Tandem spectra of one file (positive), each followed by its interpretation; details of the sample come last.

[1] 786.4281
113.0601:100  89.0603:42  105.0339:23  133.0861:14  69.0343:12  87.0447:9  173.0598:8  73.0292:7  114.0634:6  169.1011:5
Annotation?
Low-mass fragments fit 89.0603 C4H9O2+, 87.0447 C4H7O2+, 73.0292 C3H5O2+. Elutes at 19.1 min.

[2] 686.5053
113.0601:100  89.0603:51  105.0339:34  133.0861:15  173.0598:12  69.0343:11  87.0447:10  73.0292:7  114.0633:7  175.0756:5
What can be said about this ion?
Best ion formula, uncertain: C34H72NO12+. This spectrum alone may not be enough to confirm it. Confidence 0.66. Elutes at 19.1 min.
Ranked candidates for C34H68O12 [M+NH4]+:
  CCCCCCCCCCCCOCCOCCOCCOCCOCCOCCOCCOCCOCCOCCOC(C)=O, p=0.27
  none of these, p=0.73
Assigned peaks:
  175.0756 C11H11O2+
  113.0601 C6H9O2+
  105.0339 C7H5O+
  89.0603 C4H9O2+
  87.0447 C4H7O2+
  73.0292 C3H5O2+
  69.0343 C4H5O+

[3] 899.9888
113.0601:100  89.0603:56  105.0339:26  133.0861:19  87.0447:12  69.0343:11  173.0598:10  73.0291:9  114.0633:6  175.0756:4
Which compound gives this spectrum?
Low-mass fragments fit 89.0603 C4H9O2+, 87.0447 C4H7O2+, 73.0291 C3H5O2+. Elutes at 19.1 min.

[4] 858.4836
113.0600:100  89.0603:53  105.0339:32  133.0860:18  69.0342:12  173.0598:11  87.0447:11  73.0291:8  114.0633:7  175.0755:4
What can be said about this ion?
Low-mass fragments fit 89.0603 C4H9O2+, 87.0447 C4H7O2+, 73.0291 C3H5O2+. Elutes at 19.1 min.

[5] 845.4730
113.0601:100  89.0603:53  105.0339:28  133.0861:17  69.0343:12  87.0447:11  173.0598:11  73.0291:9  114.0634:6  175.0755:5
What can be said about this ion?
Low-mass fragments fit 89.0603 C4H9O2+, 87.0447 C4H7O2+, 73.0291 C3H5O2+. Elutes at 19.1 min.

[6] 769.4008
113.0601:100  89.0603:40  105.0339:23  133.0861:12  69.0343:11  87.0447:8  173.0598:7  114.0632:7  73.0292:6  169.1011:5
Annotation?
Low-mass fragments fit 89.0603 C4H9O2+, 87.0447 C4H7O2+, 73.0292 C3H5O2+. Elutes at 19.2 min.

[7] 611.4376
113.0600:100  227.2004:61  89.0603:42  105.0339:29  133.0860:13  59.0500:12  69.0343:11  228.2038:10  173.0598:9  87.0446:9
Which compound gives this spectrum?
Best ion formula, uncertain: C31H63O11+. Confidence 0.75. Elutes at 19.2 min.
Assigned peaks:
  227.2004 C14H27O2+
  113.0600 C6H9O2+
  105.0339 C7H5O+
  89.0603 C4H9O2+
  87.0446 C4H7O2+
  69.0343 C4H5O+
  59.0500 C3H7O+

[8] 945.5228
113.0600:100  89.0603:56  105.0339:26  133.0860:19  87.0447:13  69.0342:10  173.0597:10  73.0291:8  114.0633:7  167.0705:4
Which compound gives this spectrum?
Low-mass fragments fit 89.0603 C4H9O2+, 87.0447 C4H7O2+, 73.0291 C3H5O2+. Elutes at 19.2 min.

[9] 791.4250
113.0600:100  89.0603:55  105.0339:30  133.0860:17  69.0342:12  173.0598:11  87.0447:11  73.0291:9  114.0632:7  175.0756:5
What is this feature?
Low-mass fragments fit 89.0603 C4H9O2+, 87.0447 C4H7O2+, 73.0291 C3H5O2+. Elutes at 19.2 min.

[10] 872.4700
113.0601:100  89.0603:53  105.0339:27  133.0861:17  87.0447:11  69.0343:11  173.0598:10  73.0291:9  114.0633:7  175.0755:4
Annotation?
Low-mass fragments fit 89.0603 C4H9O2+, 87.0447 C4H7O2+, 73.0291 C3H5O2+. Elutes at 19.2 min.

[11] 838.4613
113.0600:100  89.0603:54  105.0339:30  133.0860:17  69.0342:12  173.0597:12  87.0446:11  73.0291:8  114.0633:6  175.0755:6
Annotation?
Low-mass fragments fit 89.0603 C4H9O2+, 87.0446 C4H7O2+, 73.0291 C3H5O2+. Elutes at 19.2 min.

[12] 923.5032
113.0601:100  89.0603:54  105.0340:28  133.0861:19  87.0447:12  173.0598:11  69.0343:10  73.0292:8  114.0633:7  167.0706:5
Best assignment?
Low-mass fragments fit 89.0603 C4H9O2+, 87.0447 C4H7O2+, 73.0292 C3H5O2+. Elutes at 19.2 min.

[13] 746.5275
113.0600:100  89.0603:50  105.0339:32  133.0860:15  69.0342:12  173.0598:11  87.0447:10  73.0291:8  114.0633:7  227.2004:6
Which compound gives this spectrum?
Best ion formula, uncertain: C36H76NO14+. Confidence 0.69. Elutes at 19.2 min.
Ranked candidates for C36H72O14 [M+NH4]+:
  CCCCCCCCCCCC(=O)OCCOCCOCCOCCOCCOCCOCCOCCOCCOCCOCCOCCO, p=0.34
  none of these, p=0.66
Assigned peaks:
  227.2004 C14H27O2+
  113.0600 C6H9O2+
  105.0339 C7H5O+
  89.0603 C4H9O2+
  87.0447 C4H7O2+
  73.0291 C3H5O2+
  69.0342 C4H5O+

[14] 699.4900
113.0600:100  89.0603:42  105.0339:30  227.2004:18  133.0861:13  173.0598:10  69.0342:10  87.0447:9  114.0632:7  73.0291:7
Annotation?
[M+H]+ of C35H70O13; probably CCCCCCCCCCCC(=O)OCCOCCOCCOCCOCCOCCOCCOCCOCCOCCOCCOC or a near isomer. Confidence 0.71. Elutes at 19.2 min.
Ranked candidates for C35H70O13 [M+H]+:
  CCCCCCCCCCCC(=O)OCCOCCOCCOCCOCCOCCOCCOCCOCCOCCOCCOC, p=0.71
  none of these, p=0.29
Assigned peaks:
  227.2004 C14H27O2+
  113.0600 C6H9O2+
  105.0339 C7H5O+
  89.0603 C4H9O2+
  87.0447 C4H7O2+
  73.0291 C3H5O2+
  69.0342 C4H5O+

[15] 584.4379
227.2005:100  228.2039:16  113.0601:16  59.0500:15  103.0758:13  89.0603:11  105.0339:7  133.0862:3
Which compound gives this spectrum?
Tentatively CCCCCCCCCCCC(=O)OCCOCCOCCOCCOCCOCCOCCOCCOC or a related isomer (C29H58O10, [M+NH4]+). Confidence 0.51. Elutes at 19.2 min.
Ranked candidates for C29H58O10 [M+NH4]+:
  CCCCCCCCCCCC(=O)OCCOCCOCCOCCOCCOCCOCCOCCOC, p=0.41
  none of these, p=0.59
Assigned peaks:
  227.2005 C14H27O2+
  113.0601 C6H9O2+
  105.0339 C7H5O+
  103.0758 C5H11O2+
  89.0603 C4H9O2+
  59.0500 C3H7O+

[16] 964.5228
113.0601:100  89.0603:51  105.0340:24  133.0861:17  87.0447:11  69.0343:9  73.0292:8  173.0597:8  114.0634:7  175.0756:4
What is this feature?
Low-mass fragments fit 89.0603 C4H9O2+, 87.0447 C4H7O2+, 73.0292 C3H5O2+. Elutes at 19.2 min.

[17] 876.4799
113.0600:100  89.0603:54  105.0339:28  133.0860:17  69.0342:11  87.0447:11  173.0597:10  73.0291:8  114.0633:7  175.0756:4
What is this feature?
Low-mass fragments fit 89.0603 C4H9O2+, 87.0447 C4H7O2+, 73.0291 C3H5O2+. Elutes at 19.2 min.

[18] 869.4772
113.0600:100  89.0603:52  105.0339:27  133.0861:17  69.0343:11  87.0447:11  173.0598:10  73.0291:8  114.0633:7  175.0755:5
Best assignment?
Low-mass fragments fit 89.0603 C4H9O2+, 87.0447 C4H7O2+, 73.0291 C3H5O2+. Elutes at 19.2 min.

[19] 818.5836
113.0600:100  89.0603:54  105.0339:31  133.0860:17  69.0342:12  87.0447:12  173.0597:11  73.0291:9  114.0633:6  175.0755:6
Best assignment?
Low-mass fragments fit 89.0603 C4H9O2+, 87.0447 C4H7O2+, 73.0291 C3H5O2+. Elutes at 19.2 min.

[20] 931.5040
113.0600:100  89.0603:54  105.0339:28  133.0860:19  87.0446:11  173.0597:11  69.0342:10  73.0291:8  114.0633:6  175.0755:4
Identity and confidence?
Low-mass fragments fit 89.0603 C4H9O2+, 87.0446 C4H7O2+, 73.0291 C3H5O2+. Elutes at 19.2 min.

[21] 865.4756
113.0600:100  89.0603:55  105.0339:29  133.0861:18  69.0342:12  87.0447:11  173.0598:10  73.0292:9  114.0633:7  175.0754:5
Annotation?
Low-mass fragments fit 89.0603 C4H9O2+, 87.0447 C4H7O2+, 73.0292 C3H5O2+. Elutes at 19.2 min.

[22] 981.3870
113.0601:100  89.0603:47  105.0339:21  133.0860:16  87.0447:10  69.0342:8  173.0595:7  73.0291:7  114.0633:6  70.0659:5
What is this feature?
Low-mass fragments fit 89.0603 C4H9O2+, 87.0447 C4H7O2+, 73.0291 C3H5O2+, 70.0659 C4H8N+. Elutes at 19.2 min.

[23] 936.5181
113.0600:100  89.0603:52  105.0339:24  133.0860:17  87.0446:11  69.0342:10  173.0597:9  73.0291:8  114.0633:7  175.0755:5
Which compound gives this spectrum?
Low-mass fragments fit 89.0603 C4H9O2+, 87.0446 C4H7O2+, 73.0291 C3H5O2+. Elutes at 19.3 min.

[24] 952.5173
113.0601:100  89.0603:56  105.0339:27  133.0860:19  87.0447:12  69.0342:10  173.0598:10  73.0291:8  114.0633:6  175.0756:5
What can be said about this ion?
Best ion formula, uncertain: C49H78NO17+. Confidence 0.82. Elutes at 19.3 min.
Assigned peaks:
  175.0756 C11H11O2+
  113.0601 C6H9O2+
  105.0339 C7H5O+
  89.0603 C4H9O2+
  87.0447 C4H7O2+
  73.0291 C3H5O2+
  69.0342 C4H5O+

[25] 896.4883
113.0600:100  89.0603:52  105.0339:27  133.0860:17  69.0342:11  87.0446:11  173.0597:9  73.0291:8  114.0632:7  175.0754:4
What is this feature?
Low-mass fragments fit 89.0603 C4H9O2+, 87.0446 C4H7O2+, 73.0291 C3H5O2+. Elutes at 19.3 min.

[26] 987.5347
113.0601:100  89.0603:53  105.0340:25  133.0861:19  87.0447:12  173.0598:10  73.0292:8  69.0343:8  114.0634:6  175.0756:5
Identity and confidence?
Low-mass fragments fit 89.0603 C4H9O2+, 87.0447 C4H7O2+, 73.0292 C3H5O2+. Elutes at 19.3 min.

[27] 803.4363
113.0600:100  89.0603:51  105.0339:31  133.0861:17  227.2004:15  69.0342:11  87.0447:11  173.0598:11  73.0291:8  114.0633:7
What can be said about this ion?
Low-mass fragments fit 89.0603 C4H9O2+, 87.0447 C4H7O2+, 73.0291 C3H5O2+. Elutes at 19.3 min.

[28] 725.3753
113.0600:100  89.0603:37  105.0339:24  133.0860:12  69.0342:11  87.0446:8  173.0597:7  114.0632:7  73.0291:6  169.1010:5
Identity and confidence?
Tentative formulas, best first: C37H57O14+, score 0.17. Low-mass fragments fit 89.0603 C4H9O2+, 87.0446 C4H7O2+, 73.0291 C3H5O2+. Elutes at 19.3 min.

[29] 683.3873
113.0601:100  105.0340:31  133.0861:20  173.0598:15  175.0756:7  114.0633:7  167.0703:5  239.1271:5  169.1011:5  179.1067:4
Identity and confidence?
Tentative formulas, best first: C32H59O15+, score 0.21. Elutes at 19.3 min.

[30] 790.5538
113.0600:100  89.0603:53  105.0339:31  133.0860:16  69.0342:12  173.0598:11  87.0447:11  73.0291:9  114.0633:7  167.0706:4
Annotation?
Best ion formula, uncertain: C38H80NO15+. Confidence 0.68. Elutes at 19.3 min.
Ranked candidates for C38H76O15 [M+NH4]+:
  CCCCCCCCCCCC(=O)OCCOCCOCCOCCOCCOCCOCCOCCOCCOCCOCCOCCOCCO, p=0.41
  none of these, p=0.59
Assigned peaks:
  167.0706 C9H11O3+
  113.0600 C6H9O2+
  105.0339 C7H5O+
  89.0603 C4H9O2+
  87.0447 C4H7O2+
  73.0291 C3H5O2+
  69.0342 C4H5O+

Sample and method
Organism: Theonella swinhoei
MS platform: Q Exactive
Study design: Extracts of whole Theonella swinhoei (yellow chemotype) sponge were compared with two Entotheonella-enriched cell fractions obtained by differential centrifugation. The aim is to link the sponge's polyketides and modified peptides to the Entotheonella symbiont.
Strain: yellow chemotype
Data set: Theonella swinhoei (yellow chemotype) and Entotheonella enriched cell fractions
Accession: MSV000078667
